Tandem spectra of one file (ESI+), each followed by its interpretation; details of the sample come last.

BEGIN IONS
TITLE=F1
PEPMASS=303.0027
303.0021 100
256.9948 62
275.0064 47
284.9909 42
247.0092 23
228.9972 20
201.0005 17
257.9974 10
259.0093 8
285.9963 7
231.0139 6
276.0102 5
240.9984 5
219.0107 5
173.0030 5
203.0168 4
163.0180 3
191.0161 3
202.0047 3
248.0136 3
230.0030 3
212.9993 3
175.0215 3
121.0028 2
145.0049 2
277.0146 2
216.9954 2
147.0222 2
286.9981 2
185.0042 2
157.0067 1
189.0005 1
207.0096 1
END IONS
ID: Reads as iron adduct ion (FeC13H13NO2S+). Eluted at 2.9 min.

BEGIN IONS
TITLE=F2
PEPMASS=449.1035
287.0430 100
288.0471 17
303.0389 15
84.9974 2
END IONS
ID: Unassigned. Eluted at 3.1 min.

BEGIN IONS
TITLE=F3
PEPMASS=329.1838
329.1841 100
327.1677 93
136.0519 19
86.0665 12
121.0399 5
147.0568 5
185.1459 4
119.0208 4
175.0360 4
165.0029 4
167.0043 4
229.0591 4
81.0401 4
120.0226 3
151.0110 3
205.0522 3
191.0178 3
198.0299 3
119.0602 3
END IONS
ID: Tentative composition C17H26N2NaO3+. A better scan would help confirm this. Eluted at 2.6 min.

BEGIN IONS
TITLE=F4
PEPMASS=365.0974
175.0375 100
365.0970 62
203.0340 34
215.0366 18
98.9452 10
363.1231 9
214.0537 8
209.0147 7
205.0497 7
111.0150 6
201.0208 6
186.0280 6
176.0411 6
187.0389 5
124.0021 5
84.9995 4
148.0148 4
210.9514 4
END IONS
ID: No annotation. Eluted at 0.3 min.

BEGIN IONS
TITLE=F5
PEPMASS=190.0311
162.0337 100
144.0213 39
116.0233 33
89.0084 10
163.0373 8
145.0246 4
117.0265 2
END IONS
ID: Reads as calcium adduct ion (CaC6H13NOCl+). Eluted at 1.6 min.

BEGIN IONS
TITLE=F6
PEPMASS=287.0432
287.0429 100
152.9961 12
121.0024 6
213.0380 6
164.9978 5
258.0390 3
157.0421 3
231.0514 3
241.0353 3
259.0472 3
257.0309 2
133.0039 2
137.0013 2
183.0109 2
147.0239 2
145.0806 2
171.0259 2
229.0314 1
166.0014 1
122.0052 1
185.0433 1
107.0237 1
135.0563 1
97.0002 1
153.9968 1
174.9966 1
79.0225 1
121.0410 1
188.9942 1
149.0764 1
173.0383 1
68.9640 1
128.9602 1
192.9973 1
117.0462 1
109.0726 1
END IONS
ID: Neutral losses: CO to 259.0472, CH2O to 257.0309. Fragments with one fitting formula: 107.0237 C5H3N2O+. Eluted at 3.1 min.

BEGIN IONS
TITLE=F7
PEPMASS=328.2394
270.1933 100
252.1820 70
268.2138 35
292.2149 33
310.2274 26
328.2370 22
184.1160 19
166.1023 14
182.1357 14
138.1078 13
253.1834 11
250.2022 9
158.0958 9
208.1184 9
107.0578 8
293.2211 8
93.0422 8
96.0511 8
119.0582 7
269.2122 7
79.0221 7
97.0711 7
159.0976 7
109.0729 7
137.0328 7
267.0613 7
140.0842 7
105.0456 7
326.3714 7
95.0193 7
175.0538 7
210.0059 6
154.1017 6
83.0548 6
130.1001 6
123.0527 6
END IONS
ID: Neutral losses: H2O to 310.2274. Eluted at 3.2 min.

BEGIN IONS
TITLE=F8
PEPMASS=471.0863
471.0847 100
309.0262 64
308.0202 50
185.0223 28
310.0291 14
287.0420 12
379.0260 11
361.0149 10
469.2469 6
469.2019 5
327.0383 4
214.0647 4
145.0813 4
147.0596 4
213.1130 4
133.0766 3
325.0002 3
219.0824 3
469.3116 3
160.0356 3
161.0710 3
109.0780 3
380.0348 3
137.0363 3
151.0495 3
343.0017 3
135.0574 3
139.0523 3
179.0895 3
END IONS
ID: Candidate ion formulas, none certain: C14H23N4O10S2+ (79% of fragment height). Eluted at 3.1 min.

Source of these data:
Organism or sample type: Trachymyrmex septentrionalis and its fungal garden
Instrument: impact HD
Chamber: top
Latitude and longitude as deposited: 34.69 N, 78.62 W
Material: fungus garden
Extract: dichloromethane:methanol 2:1
Data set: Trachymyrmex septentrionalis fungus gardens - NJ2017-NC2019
Tags: Trachymyrmex septentrionalis, Fungus garden, Fungus-growing ants
